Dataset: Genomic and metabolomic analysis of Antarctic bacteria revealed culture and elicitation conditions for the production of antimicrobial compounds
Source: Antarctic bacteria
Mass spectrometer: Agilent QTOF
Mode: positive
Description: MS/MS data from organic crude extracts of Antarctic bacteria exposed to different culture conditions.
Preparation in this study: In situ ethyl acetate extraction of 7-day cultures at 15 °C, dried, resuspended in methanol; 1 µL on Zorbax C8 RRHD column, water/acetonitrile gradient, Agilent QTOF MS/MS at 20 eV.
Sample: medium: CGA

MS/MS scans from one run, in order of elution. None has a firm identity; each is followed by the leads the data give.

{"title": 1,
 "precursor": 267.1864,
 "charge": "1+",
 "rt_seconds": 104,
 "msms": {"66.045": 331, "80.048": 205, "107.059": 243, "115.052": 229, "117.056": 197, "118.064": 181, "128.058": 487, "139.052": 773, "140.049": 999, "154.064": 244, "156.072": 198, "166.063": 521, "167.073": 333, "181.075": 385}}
Composition C18H23N2+; not identified further. A better scan would help confirm this.
Fragment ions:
  80.048 C5H6N+
  107.059 C6H7N2+
  118.064 C8H8N+
  140.049 C10H6N+
  154.064 C11H8N+
  181.075 C12H9N2+ (loss of C6H14)

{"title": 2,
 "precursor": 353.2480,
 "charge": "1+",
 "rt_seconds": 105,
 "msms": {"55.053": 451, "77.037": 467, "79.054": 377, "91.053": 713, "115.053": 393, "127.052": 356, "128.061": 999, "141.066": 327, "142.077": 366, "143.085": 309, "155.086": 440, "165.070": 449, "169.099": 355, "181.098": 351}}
C24H33O2+; most likely C24H32O2 as [M+H]+. No structure assigned.
Fragment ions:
  55.053 C4H7+
  77.037 C6H5+
  79.054 C6H7+
  91.053 C7H7+
  115.053 C9H7+
  143.085 C11H11+
  155.086 C12H11+
  165.070 C13H9+
Possible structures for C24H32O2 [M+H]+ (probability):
  CC(C=CC1CC1(C)c1ccc2c(c1)C(C)(C)CCC2(C)C)=CC(=O)O 27%
  CC(C=CCC1CCc2cc3c(cc21)C(C)(C)CCC3(C)C)=CC(=O)O 4%
  CC(C=CC1CC1c1cc2c(cc1C)C(C)(C)CCC2(C)C)=CC(=O)O 4%
  none of these 65%

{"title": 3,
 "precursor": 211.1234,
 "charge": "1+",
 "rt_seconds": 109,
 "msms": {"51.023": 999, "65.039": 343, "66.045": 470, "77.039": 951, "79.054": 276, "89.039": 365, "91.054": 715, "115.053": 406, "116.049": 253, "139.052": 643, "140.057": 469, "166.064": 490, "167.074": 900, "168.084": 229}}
C14H15N2+; most likely C14H14N2 as [M+H]+. No structure assigned.
Fragment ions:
  51.023 C4H3+
  65.039 C5H5+
  77.039 C6H5+
  79.054 C6H7+
  89.039 C7H5+
  91.054 C7H7+
  115.053 C9H7+ (loss of C5H8N2)
  116.049 C8H6N+ (loss of C6H9N)
  166.064 C12H8N+ (loss of C2H7N)
Possible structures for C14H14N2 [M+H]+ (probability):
  N,N-diphenylaziridin-1-amine, c1ccc(N(c2ccccc2)N2CC2)cc1 7%
  2-ethenyl-1,1-diphenylhydrazine, C=CNN(c1ccccc1)c1ccccc1 5%
  none of these 88%

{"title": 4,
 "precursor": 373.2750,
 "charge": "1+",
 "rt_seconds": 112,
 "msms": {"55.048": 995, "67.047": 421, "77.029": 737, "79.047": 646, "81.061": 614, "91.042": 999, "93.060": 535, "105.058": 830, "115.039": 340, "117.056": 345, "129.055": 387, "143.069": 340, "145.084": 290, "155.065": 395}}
Composition C24H37O3+; not identified further. A better scan would help confirm this. Some main peaks are unassigned, so the spectrum may be mixed.

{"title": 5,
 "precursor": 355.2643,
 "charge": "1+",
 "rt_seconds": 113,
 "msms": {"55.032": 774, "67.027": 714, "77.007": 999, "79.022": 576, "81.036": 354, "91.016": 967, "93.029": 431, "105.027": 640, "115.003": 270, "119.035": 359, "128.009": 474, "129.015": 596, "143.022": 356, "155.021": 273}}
Small ions: 115.003 C4H3O4+, 67.027 C3H3N2+.

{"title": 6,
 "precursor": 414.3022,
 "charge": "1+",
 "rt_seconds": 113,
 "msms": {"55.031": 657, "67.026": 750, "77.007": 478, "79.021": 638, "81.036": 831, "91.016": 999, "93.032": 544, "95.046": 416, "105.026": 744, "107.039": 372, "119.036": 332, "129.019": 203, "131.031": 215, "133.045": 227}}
Tentative composition C26H40NO3+. A better scan would help confirm this. Some main peaks are unassigned, so the spectrum may be mixed.

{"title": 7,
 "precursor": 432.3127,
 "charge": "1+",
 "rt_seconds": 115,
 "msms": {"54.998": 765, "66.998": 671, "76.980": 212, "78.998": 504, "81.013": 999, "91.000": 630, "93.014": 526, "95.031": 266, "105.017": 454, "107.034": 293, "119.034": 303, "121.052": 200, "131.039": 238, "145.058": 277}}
Tentative composition C26H42NO4+. A better scan would help confirm this. Some main peaks are unassigned, so the spectrum may be mixed.

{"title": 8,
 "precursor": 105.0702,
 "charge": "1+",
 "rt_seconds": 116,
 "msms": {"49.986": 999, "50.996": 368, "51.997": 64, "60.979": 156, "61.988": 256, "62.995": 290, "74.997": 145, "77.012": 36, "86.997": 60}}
Tentative composition C8H9+. Some main peaks are unassigned, so the spectrum may be mixed.

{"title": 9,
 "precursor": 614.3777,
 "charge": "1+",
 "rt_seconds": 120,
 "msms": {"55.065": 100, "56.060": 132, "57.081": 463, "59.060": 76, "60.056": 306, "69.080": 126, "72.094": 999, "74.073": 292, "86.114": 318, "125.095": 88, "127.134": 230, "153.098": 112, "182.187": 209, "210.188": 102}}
Small ions: 74.073 C2H8N3+, 59.060 C2H7N2+.

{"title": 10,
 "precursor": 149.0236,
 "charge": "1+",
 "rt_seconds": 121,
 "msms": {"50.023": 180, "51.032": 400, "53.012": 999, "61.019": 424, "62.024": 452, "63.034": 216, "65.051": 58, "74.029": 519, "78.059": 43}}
Tentative composition C8H5O3+. Some main peaks are unassigned, so the spectrum may be mixed.

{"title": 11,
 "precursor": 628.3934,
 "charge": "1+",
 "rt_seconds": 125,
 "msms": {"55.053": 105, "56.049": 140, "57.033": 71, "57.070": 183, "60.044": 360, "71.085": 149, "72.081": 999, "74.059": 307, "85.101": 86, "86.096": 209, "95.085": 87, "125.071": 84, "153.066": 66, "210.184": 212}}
Small ions: 86.096 C5H12N+, 85.101 C6H13+, 74.059 C3H8NO+, 72.081 C4H10N+, 71.085 C5H11+, 60.044 C2H6NO+, 57.070 C4H9+, 57.033 C3H5O+, 56.049 C3H6N+, 55.053 C4H7+. Often a marker: 86.096 (leucine or isoleucine immonium); isomers are possible.

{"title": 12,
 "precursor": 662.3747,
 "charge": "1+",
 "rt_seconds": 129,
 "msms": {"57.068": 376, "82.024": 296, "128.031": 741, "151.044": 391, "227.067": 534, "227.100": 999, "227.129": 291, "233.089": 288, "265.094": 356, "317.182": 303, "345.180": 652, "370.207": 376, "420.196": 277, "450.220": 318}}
Small ions: 57.068 C4H9+.

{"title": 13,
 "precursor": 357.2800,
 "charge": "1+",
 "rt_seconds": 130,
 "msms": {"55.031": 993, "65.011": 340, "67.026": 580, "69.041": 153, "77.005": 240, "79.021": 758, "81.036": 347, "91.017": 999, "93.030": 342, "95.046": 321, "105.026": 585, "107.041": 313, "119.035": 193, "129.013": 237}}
Unassigned.

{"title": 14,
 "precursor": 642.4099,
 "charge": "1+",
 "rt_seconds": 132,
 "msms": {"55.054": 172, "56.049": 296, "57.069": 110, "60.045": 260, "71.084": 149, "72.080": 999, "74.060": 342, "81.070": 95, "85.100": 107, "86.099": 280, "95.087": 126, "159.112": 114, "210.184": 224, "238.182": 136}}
Tentative composition C31H56N5O9+.
Fragment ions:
  55.054 C4H7+
  56.049 C3H6N+
  57.069 C4H9+
  60.045 C2H6NO+
  71.084 C5H11+
  72.080 C4H10N+
  74.060 C3H8NO+
  81.070 C6H9+
  85.100 C6H13+
  159.112 C7H15N2O2+
  210.184 C13H24NO+

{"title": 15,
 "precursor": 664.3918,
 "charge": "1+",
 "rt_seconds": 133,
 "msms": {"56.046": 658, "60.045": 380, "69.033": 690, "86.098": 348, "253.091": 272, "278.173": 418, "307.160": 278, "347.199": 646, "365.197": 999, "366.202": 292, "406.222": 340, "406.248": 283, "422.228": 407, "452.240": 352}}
Tentative composition C31H55N5NaO9+. Another ion of the same compound would help confirm this.
Fragment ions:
  60.045 C2H6NO+
  69.033 C4H5O+
  406.248 C16H37N3NaO7+
